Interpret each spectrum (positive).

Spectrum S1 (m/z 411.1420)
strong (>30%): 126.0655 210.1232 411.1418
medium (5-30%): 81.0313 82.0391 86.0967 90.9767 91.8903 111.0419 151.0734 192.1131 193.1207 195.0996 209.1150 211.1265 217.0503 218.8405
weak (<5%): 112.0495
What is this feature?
Tentative composition C21H24NaO7+. Confidence 0.70. Elutes at 3.6 min.
Peaks: m/z 411.1418 C21H24NaO7+ precursor; m/z 217.0503 C12H9O4+; m/z 209.1150 C10H18NaO3+; m/z 195.0996 C9H16NaO3+; m/z 193.1207 C10H18NaO2+; m/z 151.0734 C7H12NaO2+; m/z 111.0419 C4H8NaO2+; m/z 81.0313 C3H6NaO+

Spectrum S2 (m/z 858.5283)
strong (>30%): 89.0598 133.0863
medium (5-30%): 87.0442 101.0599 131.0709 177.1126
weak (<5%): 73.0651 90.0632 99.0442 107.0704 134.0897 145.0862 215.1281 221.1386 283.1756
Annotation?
Tentative composition C37H80NO20+. Confidence 0.69. Elutes at 2.9 min.
Peaks: m/z 177.1126 C8H17O4+; m/z 133.0863 C6H13O3+; m/z 131.0709 C6H11O3+; m/z 101.0599 C5H9O2+; m/z 89.0598 C4H9O2+; m/z 87.0442 C4H7O2+

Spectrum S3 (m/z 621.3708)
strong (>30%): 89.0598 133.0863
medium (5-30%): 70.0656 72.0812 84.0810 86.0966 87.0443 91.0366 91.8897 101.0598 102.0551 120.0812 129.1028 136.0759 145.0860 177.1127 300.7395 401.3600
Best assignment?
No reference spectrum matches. Formula: undetermined. Low-mass fragments fit 145.0860 C7H13O3+, 136.0759 C8H10NO+, 133.0863 C6H13O3+, 129.1028 C6H13N2O+, 120.0812 C8H10N+, 102.0551 C4H8NO2+, 101.0598 C5H9O2+, 89.0598 C4H9O2+, 87.0443 C4H7O2+, 86.0966 C5H12N+, 84.0810 C5H10N+, 72.0812 C4H10N+, 70.0656 C4H8N+. Often a marker: 133.0863 (polyethylene glycol unit), 89.0598 (polyethylene glycol unit), 86.0966 (leucine or isoleucine immonium); isomers are possible. Elutes at 2.7 min.

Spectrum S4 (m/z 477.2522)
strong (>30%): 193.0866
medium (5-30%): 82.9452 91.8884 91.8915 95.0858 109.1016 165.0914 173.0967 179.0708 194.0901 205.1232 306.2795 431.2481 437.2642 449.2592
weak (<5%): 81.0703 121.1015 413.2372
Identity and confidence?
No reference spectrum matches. Ranked ion formulas (unconfirmed): C25H38N2O5P+ 0.51. The first would be C25H37N2O5P as [M+H]+. Assuming C25H38N2O5P+: fragments: 431.2481 C24H36N2O3P+, 205.1232 C13H17O2+, 173.0967 C12H13O+, 165.0914 C10H13O2+, 121.1015 C9H13+, 109.1016 C8H13+, 95.0858 C7H11+, 81.0703 C6H9+. Elutes at 5.0 min.

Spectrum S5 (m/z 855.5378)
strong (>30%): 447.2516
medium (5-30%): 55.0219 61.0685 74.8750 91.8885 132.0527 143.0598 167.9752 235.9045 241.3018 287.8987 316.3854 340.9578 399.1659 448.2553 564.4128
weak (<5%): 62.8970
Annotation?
Tentative composition C48H80KO10+. This ion alone may not settle the call. Confidence 0.83. Elutes at 4.3 min.
Peaks: m/z 447.2516 C24H40KO5+; m/z 399.1659 C19H27O9+

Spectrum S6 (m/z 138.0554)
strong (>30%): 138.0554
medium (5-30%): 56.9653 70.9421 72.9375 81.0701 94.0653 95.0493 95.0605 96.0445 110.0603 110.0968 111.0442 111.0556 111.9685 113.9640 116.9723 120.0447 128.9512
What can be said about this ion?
The ion is C7H8NO2+. Elutes at 2.3 min.

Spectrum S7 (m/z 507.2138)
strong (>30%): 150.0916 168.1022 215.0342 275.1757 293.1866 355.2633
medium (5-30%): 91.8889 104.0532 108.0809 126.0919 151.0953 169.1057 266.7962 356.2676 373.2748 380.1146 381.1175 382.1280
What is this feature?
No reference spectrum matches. Formula: undetermined. Low-mass fragments fit 168.1022 C9H14NO2+, 150.0916 C9H12NO+, 126.0919 C7H12NO+, 108.0809 C7H10N+. Elutes at 3.9 min.

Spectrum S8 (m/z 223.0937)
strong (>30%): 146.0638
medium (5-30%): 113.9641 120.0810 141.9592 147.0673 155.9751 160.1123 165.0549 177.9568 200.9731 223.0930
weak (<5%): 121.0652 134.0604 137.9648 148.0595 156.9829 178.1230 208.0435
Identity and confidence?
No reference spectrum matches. Ranked ion formulas (unconfirmed): C8H19N2OS2+ 0.25. Low-mass fragments fit 120.0810 C8H10N+. Elutes at 0.8 min.

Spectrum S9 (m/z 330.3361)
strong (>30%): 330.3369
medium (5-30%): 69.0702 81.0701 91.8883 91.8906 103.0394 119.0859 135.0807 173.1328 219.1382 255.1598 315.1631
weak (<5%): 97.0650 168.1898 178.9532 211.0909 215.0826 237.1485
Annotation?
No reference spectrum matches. Formula: undetermined. Low-mass fragments fit 119.0859 C9H11+, 103.0394 C4H7O3+, 97.0650 C6H9O+, 81.0701 C6H9+, 69.0702 C5H9+. Elutes at 3.3 min.

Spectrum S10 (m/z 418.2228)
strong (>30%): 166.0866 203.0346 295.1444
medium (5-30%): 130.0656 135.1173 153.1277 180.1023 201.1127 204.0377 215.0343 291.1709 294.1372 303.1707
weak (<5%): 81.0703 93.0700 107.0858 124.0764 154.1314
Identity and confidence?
Tentative composition C23H32NO6+. Confidence 0.53. Elutes at 4.2 min.
Peaks: m/z 215.0343 C12H7O4+; m/z 203.0346 C11H7O4+; m/z 201.1127 C10H17O4+; m/z 180.1023 C10H14NO2+; m/z 166.0866 C9H12NO2+; m/z 153.1277 C10H17O+; m/z 135.1173 C10H15+; m/z 107.0858 C8H11+; m/z 93.0700 C7H9+

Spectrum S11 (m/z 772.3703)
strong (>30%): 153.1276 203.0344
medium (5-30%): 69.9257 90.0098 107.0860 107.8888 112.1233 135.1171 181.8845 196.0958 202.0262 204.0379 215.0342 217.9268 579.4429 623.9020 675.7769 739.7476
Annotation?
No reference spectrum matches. Formula: undetermined. Low-mass fragments fit 153.1276 C10H17O+, 135.1171 C10H15+, 107.0860 C8H11+. Elutes at 6.1 min.

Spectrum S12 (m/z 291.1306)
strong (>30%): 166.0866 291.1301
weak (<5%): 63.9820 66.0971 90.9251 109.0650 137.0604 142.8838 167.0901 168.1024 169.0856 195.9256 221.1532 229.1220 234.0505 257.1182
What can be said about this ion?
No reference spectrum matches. Ranked ion formulas (unconfirmed): C10H19N4O6+ 0.11. Low-mass fragments fit 166.0866 C9H12NO2+. Elutes at 3.4 min.

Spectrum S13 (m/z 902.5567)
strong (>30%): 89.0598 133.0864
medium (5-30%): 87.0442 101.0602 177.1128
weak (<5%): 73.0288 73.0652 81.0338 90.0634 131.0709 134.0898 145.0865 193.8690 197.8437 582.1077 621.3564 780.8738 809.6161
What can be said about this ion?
Tentative composition C39H84NO21+. Confidence 0.61. Elutes at 3.0 min.
Peaks: m/z 177.1128 C8H17O4+; m/z 133.0864 C6H13O3+; m/z 131.0709 C6H11O3+; m/z 101.0602 C5H9O2+; m/z 89.0598 C4H9O2+; m/z 87.0442 C4H7O2+

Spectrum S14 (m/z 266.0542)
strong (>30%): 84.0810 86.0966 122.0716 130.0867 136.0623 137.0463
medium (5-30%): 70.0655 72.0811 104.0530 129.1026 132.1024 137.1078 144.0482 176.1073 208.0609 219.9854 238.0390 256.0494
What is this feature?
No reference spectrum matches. Formula: undetermined. Low-mass fragments fit 137.0463 C5H5N4O+, 136.0623 C5H6N5+, 130.0867 C6H12NO2+, 129.1026 C6H13N2O+, 122.0716 C6H8N3+, 86.0966 C5H12N+, 84.0810 C5H10N+, 72.0811 C4H10N+, 70.0655 C4H8N+. Often a marker: 136.0623 (protonated adenine), 86.0966 (leucine or isoleucine immonium), 84.0810 (lysine or pipecolate immonium); isomers are possible. Elutes at 0.3 min.

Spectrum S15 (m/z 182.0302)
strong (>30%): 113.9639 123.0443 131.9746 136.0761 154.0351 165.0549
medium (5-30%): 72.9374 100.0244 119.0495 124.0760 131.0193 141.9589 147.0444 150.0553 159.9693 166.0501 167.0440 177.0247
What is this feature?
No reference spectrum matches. Formula: undetermined. Neutral losses: CO to 154.0351. Elutes at 0.4 min.

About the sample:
Sample origin: Homo sapiens
Mass spectrometer: Q Exactive
Preparation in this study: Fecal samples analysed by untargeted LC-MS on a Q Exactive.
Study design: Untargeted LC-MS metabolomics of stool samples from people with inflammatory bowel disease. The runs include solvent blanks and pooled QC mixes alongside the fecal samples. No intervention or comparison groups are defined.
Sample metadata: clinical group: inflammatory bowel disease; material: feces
Title: IBD Stool Samples Metabolomics
